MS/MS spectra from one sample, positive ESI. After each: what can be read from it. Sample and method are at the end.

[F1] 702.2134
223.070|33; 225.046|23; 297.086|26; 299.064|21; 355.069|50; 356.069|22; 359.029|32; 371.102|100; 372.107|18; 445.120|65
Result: Reads as siloxane background ion. A better scan would help confirm this. It comes off at 731 s.

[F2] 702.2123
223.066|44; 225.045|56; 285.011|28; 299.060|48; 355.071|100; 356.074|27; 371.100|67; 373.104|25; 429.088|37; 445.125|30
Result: Reads as siloxane background ion. It comes off at 732 s.

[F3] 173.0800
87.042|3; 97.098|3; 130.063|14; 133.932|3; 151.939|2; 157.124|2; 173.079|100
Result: Candidate ion formulas, none certain: C8H13O4+, score 0.23. By mass alone: 87.042 C4H7O2+. It comes off at 736 s.

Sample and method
Instrument: maXis
Method: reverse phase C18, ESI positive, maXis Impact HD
Run type: blank
Study: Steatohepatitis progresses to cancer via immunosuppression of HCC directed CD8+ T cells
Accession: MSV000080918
